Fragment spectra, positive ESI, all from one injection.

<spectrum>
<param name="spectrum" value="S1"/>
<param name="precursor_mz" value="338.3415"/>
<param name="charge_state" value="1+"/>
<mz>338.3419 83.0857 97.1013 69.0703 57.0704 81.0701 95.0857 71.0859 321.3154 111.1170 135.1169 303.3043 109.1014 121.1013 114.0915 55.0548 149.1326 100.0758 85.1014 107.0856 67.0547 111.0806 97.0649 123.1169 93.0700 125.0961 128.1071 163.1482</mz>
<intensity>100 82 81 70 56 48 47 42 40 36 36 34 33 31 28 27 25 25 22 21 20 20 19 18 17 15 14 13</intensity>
<ion>"C22H44NO+ (precursor)" "C6H11+" "C7H13+" "C5H9+" "C4H9+" "C6H9+" "C7H11+" "C5H11+" "C22H41O+" "C8H15+" "C10H15+" "C22H39+" "C8H13+" "" "C6H12NO+" "C4H7+" "C11H17+" "C5H10NO+" "C6H13+" "C8H11+" "C5H7+" "C7H11O+" "C6H9O+" "C9H15+" "C7H9+" "" "C7H14NO+" "C12H19+"</ion>
</spectrum>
C22H44NO+; most likely C22H43NO as [M+H]+. No structure assigned. Likely class: Fatty Acyls. Confidence 0.95. Retention time: 6.2 min.

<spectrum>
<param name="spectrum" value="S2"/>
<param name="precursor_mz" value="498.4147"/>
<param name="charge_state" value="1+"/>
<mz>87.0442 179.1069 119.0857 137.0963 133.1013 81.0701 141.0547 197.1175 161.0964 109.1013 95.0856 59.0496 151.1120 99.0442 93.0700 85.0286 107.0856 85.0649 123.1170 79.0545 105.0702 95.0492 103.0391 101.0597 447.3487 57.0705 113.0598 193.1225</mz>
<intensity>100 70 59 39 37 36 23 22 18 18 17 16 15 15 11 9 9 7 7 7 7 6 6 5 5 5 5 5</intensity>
<ion>"C4H7O2+" "C11H15O2+" "C9H11+" "C9H13O+" "" "C6H9+" "C7H9O3+" "C11H17O3+" "C11H13O+" "C8H13+" "C7H11+" "C3H7O+" "C10H15O+" "C5H7O2+" "C7H9+" "C4H5O2+" "C8H11+" "C5H9O+" "C9H15+" "C6H7+" "C8H9+" "C6H7O+" "C4H7O3+" "C5H9O2+" "" "C4H9+" "C6H9O2+" "C12H17O2+"</ion>
</spectrum>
Ion formula probably C29H56NO5+. Confidence 0.56. Retention time: 6.2 min.

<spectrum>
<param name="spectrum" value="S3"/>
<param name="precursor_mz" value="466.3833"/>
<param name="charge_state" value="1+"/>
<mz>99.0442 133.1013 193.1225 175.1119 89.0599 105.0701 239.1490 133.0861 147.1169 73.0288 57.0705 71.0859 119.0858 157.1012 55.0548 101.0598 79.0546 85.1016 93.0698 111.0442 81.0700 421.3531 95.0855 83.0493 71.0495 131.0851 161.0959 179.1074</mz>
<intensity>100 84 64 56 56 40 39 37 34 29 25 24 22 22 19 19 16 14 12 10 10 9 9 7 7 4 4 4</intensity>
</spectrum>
Low-mass fragments fit 157.1012 C12H13+, 147.1169 C11H15+, 119.0858 C9H11+, 111.0442 C6H7O2+, 105.0701 C8H9+, 101.0598 C5H9O2+, 99.0442 C5H7O2+, 95.0855 C7H11+, 93.0698 C7H9+, 89.0599 C4H9O2+, 85.1016 C6H13+, 83.0493 C5H7O+, 81.0700 C6H9+, 79.0546 C6H7+, 73.0288 C3H5O2+, 71.0859 C5H11+, 71.0495 C4H7O+, 57.0705 C4H9+, 55.0548 C4H7+. Retention time: 6.2 min.

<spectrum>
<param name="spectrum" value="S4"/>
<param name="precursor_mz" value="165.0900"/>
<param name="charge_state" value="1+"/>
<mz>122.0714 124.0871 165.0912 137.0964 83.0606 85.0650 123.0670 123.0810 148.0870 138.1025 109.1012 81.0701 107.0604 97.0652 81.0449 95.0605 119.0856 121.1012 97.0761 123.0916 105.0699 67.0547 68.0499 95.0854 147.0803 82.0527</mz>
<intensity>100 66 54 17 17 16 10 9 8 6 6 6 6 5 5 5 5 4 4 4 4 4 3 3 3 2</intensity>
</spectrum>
Composition C10H13O2+; not identified further. Retention time: 6.2 min.

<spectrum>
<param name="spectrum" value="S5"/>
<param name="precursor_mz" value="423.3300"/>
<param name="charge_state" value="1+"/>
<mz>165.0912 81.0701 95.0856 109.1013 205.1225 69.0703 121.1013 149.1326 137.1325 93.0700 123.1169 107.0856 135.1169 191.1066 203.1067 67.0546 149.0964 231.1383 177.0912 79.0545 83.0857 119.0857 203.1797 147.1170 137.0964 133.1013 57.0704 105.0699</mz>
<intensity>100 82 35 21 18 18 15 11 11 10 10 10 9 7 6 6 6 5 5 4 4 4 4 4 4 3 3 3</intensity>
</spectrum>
Ranked ion formulas (unconfirmed): C22H47O7+ (score 0.45, explains 100%). Low-mass fragments fit 149.1326 C11H17+, 137.1325 C10H17+, 135.1169 C10H15+, 123.1169 C9H15+, 109.1013 C8H13+, 107.0856 C8H11+, 95.0856 C7H11+, 93.0700 C7H9+, 81.0701 C6H9+, 69.0703 C5H9+, 67.0546 C5H7+. Retention time: 6.2 min.

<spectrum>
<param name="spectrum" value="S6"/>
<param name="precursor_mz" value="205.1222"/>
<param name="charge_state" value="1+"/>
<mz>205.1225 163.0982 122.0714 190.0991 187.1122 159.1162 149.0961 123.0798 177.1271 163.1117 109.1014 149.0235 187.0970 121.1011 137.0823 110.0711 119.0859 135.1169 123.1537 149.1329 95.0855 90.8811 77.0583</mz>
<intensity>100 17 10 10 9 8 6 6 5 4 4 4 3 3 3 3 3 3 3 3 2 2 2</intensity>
<ion>"C13H17O2+ (precursor)" "" "" "C12H14O2+•" "C13H15O+" "C12H15+" "" "" "C12H17O+" "C11H15O+" "C8H13+" "" "" "" "" "" "C9H11+" "C10H15+" "" "C11H17+" "C7H11+" "" ""</ion>
</spectrum>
Composition C13H17O2+; not identified further. Confidence 0.98. Retention time: 6.2 min.
Chance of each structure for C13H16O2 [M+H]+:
  4-(3-oxo-1-butynyl)-3,5,5-trimethylcyclohex-2-en-1-one, CC(=O)C#CC1C(C)=CC(=O)CC1(C)C, p=0.07
  CC(=O)C=C=C1C(C)=CC(=O)CC1(C)C, p=0.06
  9-ethyl-2-methyltricyclo[5.2.1.02,6]dec-8-ene-3,5-dione, CCC1=CC2CC1C1(C)C(=O)CC(=O)C21, p=0.03
  something else, p=0.84

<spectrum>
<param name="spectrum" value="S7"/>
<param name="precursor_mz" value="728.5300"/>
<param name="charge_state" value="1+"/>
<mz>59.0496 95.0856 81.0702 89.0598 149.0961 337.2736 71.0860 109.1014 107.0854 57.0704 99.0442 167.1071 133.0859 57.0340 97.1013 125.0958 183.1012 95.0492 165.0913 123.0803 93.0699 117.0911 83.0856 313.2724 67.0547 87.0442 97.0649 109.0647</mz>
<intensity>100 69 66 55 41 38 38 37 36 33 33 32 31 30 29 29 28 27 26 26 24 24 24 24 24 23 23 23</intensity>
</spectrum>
Ranked ion formulas (unconfirmed): C40H74NO10+ (score 0.73, explains 100%). Assuming C40H74NO10+: fragments: 337.2736 C21H37O3+, 313.2724 C19H37O3+, 183.1012 C10H15O3+, 167.1071 C10H15O2+, 165.0913 C10H13O2+, 117.0911 C6H13O2+, 109.1014 C8H13+, 109.0647 C7H9O+, 107.0854 C8H11+, 99.0442 C5H7O2+, 97.1013 C7H13+, 97.0649 C6H9O+, 95.0856 C7H11+, 95.0492 C6H7O+, 93.0699 C7H9+, 87.0442 C4H7O2+, 83.0856 C6H11+, 81.0702 C6H9+, 71.0860 C5H11+, 67.0547 C5H7+, 59.0496 C3H7O+, 57.0704 C4H9+, 57.0340 C3H5O+. Retention time: 6.2 min.

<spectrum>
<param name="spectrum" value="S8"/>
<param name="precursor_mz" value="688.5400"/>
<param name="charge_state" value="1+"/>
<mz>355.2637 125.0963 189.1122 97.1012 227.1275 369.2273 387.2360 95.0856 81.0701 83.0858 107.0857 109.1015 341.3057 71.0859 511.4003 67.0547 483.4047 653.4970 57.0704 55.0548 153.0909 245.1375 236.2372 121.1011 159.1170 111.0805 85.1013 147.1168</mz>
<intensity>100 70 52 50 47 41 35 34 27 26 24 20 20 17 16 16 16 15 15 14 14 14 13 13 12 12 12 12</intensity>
<ion>"C24H35O2+" "" "C9H17O4+" "C7H13+" "C12H19O4+" "C20H33O6+" "C20H35O7+" "C7H11+" "C6H9+" "C6H11+" "C8H11+" "C8H13+" "C21H41O3+" "C5H11+" "C30H55O6+" "C5H7+" "C29H55O5+" "C38H69O8+" "C4H9+" "C4H7+" "C9H13O2+" "C12H21O5+" "C16H30N+" "" "C12H15+" "C7H11O+" "C6H13+" "C11H15+"</ion>
</spectrum>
Ion formula probably C38H74NO9+. Retention time: 6.2 min.

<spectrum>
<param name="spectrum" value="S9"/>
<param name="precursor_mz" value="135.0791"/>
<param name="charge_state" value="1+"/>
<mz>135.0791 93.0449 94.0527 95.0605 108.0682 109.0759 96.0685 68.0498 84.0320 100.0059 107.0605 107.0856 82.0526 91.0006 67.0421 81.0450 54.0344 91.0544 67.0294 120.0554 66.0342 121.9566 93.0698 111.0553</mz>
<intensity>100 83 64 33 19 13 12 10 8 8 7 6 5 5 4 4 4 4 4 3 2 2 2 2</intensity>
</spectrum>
Neutral losses: HCN to 108.0682. Low-mass fragments fit 107.0856 C8H11+, 107.0605 C6H7N2+, 95.0605 C5H7N2+, 93.0449 C5H5N2+, 91.0544 C7H7+, 81.0450 C4H5N2+, 68.0498 C4H6N+. Retention time: 6.2 min.

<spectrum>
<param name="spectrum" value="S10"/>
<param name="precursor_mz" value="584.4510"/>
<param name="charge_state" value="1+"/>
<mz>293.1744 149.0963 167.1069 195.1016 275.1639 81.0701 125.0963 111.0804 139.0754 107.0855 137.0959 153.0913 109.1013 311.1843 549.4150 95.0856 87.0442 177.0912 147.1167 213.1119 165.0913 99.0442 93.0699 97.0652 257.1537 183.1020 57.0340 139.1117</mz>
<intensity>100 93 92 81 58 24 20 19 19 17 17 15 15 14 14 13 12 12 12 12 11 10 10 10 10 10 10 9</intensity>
<ion>"C17H25O4+" "" "C10H15O2+" "C11H15O3+" "C17H23O3+" "C6H9+" "" "C7H11O+" "C8H11O2+" "C8H11+" "C9H13O+" "C9H13O2+" "C8H13+" "C17H27O5+" "C33H57O6+" "C7H11+" "C4H7O2+" "C11H13O2+" "C11H15+" "C11H17O4+" "C10H13O2+" "C5H7O2+" "C7H9+" "C6H9O+" "C17H21O2+" "C10H15O3+" "C3H5O+" "C9H15O+"</ion>
</spectrum>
C33H62NO7+; most likely C33H58O7 as [M+NH4]+. No structure assigned. Confidence 0.87. Retention time: 6.2 min.

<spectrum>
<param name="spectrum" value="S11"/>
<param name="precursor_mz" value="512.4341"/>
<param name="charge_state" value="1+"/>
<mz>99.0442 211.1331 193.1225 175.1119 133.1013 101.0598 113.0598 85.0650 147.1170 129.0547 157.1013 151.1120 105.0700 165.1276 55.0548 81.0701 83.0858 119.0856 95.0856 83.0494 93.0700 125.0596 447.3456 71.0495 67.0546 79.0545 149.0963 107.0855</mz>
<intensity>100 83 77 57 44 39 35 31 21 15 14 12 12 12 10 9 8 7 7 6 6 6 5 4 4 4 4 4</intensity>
<ion>"C5H7O2+" "C12H19O3+" "C12H17O2+" "C12H15O+" "" "C5H9O2+" "C6H9O2+" "C5H9O+" "C11H15+" "C6H9O3+" "C12H13+" "C10H15O+" "C8H9+" "C11H17O+" "C4H7+" "C6H9+" "C6H11+" "C9H11+" "C7H11+" "C5H7O+" "C7H9+" "C7H9O2+" "" "C4H7O+" "C5H7+" "" "" ""</ion>
</spectrum>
C30H58NO5+; most likely C30H54O5 as [M+NH4]+. No structure assigned. Confidence 0.78. Retention time: 6.2 min.

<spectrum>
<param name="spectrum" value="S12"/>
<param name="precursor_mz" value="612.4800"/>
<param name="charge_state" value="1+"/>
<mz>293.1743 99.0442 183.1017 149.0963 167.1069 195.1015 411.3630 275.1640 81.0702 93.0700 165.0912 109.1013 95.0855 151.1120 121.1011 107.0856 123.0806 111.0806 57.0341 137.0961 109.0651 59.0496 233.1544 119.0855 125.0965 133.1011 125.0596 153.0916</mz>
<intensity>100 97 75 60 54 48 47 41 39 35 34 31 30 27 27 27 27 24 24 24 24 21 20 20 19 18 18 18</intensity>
<ion>"C17H25O4+" "C5H7O2+" "C10H15O3+" "" "C10H15O2+" "C11H15O3+" "" "C17H23O3+" "C6H9+" "C7H9+" "C10H13O2+" "C8H13+" "C7H11+" "C10H15O+" "" "C8H11+" "" "C7H11O+" "C3H5O+" "C9H13O+" "C7H9O+" "C3H7O+" "C15H21O2+" "C9H11+" "" "" "C7H9O2+" "C9H13O2+"</ion>
</spectrum>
Ion formula probably C35H66NO7+. Confidence 0.58. Retention time: 6.2 min.

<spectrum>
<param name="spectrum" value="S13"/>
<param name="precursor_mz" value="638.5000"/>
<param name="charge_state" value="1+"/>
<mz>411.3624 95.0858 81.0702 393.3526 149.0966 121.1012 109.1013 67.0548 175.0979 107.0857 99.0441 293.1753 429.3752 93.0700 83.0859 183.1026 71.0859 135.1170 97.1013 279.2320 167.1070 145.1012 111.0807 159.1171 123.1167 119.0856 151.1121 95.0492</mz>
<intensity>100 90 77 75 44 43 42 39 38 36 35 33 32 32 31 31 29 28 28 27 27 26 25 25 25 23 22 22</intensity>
<ion>"" "C7H11+" "C6H9+" "" "" "" "C8H13+" "C5H7+" "" "C8H11+" "C5H7O2+" "C17H25O4+" "C29H49O2+" "C7H9+" "C6H11+" "C10H15O3+" "C5H11+" "C10H15+" "C7H13+" "C18H31O2+" "C10H15O2+" "C11H13+" "C7H11O+" "C12H15+" "C9H15+" "C9H11+" "C10H15O+" "C6H7O+"</ion>
</spectrum>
Ion formula probably C37H68NO7+. Another ion of the same compound would help confirm this. Confidence 0.77. Retention time: 6.2 min.

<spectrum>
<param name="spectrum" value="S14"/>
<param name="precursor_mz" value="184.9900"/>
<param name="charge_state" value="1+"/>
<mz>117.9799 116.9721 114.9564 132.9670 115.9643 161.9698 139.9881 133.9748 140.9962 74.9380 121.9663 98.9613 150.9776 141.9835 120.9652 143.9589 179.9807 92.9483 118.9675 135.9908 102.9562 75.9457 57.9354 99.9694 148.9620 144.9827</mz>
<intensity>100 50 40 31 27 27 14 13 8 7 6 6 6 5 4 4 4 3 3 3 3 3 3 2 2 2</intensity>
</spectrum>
Likely inorganic or metal-containing ion. Confidence 0.80. Retention time: 6.3 min.

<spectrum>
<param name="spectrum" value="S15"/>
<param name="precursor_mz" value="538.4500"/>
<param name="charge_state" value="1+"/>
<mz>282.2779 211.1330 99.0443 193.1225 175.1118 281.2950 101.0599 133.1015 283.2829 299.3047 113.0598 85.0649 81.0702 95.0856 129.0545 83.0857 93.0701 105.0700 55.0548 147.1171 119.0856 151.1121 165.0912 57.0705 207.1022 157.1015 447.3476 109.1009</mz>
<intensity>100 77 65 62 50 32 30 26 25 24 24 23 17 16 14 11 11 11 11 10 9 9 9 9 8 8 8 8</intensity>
<ion>"C18H36NO+" "C12H19O3+" "C5H7O2+" "C12H17O2+" "C12H15O+" "" "C5H9O2+" "" "" "" "C6H9O2+" "C5H9O+" "C6H9+" "C7H11+" "C6H9O3+" "C6H11+" "C7H9+" "C8H9+" "C4H7+" "C11H15+" "C9H11+" "C10H15O+" "C10H13O2+" "C4H9+" "C12H15O3+" "C12H13+" "" "C8H13+"</ion>
</spectrum>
Ion formula probably C32H60NO5+. A better scan would help confirm this. Confidence 0.79. Retention time: 6.3 min.

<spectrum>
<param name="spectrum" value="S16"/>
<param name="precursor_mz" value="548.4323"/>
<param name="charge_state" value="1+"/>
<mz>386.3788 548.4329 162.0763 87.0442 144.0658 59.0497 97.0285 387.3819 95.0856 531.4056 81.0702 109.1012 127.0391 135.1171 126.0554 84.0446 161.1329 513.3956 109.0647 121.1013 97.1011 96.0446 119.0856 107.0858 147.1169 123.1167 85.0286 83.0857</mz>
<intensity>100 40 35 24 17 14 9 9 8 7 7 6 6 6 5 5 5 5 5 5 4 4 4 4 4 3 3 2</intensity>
<ion>"C27H48N+" "C33H58NO5+ (precursor)" "C6H12NO4+" "C4H7O2+" "C6H10NO3+" "C3H7O+" "C5H5O2+" "" "C7H11+" "C33H55O5+" "C6H9+" "C8H13+" "C6H7O3+" "C10H15+" "C6H8NO2+" "C4H6NO+" "C12H17+" "C33H53O4+" "C7H9O+" "" "C7H13+" "C5H6NO+" "C9H11+" "C8H11+" "" "" "" ""</ion>
</spectrum>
Ion formula probably C33H58NO5+. Confidence 0.78. Retention time: 6.3 min.

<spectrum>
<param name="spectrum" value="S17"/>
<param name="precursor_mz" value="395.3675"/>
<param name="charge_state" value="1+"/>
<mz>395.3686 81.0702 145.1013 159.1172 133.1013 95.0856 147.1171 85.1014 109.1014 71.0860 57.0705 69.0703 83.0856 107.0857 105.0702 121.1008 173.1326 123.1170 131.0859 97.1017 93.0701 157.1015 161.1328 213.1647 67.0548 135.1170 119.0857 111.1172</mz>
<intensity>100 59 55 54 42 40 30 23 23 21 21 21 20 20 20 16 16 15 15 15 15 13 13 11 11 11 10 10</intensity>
<ion>"C29H47+ (precursor)" "C6H9+" "C11H13+" "C12H15+" "" "C7H11+" "C11H15+" "C6H13+" "C8H13+" "C5H11+" "C4H9+" "C5H9+" "C6H11+" "C8H11+" "C8H9+" "" "C13H17+" "C9H15+" "C10H11+" "C7H13+" "C7H9+" "C12H13+" "C12H17+" "C16H21+" "C5H7+" "C10H15+" "C9H11+" "C8H15+"</ion>
</spectrum>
C29H47+; most likely C29H50O2 as [M+H-2H2O]+. No structure assigned. Likely class: Steroids and steroid derivatives. Confidence 0.86. Retention time: 6.3 min.

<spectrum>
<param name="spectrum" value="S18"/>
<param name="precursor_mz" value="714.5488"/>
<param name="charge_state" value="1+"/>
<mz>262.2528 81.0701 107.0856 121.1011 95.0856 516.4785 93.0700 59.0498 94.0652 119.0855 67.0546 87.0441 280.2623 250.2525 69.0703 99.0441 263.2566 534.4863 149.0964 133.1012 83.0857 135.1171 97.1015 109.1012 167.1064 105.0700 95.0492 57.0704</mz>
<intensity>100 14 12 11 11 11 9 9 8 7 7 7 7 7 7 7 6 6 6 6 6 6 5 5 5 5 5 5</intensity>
<ion>"C18H32N+" "C6H9+" "C8H11+" "" "C7H11+" "C34H62NO2+" "C7H9+" "C3H7O+" "C6H8N+" "C9H11+" "C5H7+" "C4H7O2+" "C18H34NO+" "C17H32N+" "C5H9+" "C5H7O2+" "" "C34H64NO3+" "" "" "C6H11+" "C10H15+" "C7H13+" "C8H13+" "C10H15O2+" "C8H9+" "C6H7O+" "C4H9+"</ion>
</spectrum>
Tentatively the lipid HexCer 34:2;O3 (C40H75NO9, [M+H]+). Confidence 0.64. Retention time: 6.3 min.

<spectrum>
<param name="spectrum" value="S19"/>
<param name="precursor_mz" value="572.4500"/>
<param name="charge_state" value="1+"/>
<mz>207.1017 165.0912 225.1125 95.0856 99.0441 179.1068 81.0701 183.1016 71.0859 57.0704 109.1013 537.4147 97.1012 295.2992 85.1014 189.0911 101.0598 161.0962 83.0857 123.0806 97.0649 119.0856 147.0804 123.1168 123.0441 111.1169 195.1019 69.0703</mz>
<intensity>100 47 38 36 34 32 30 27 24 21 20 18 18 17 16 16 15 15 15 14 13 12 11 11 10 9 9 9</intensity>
<ion>"C12H15O3+" "C10H13O2+" "C12H17O4+" "C7H11+" "C5H7O2+" "C11H15O2+" "C6H9+" "C10H15O3+" "C5H11+" "C4H9+" "C8H13+" "C32H57O6+" "C7H13+" "C20H39O+" "C6H13+" "C12H13O2+" "C5H9O2+" "C11H13O+" "C6H11+" "" "C6H9O+" "C9H11+" "C10H11O+" "C9H15+" "C7H7O2+" "C8H15+" "C11H15O3+" "C5H9+"</ion>
</spectrum>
Ion formula probably C32H62NO7+. Confidence 0.78. Retention time: 6.3 min.

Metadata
Sample origin: Homo sapiens
Instrument: Q Exactive
Sample: extract: ethanol-water (9:1); method: C18 positive ESI, Q Exactive; material: feces; clinical group: healthy
Data set: Amerindians UrbanizationGradient
Tags: feces, urine, skin, urban
MassIVE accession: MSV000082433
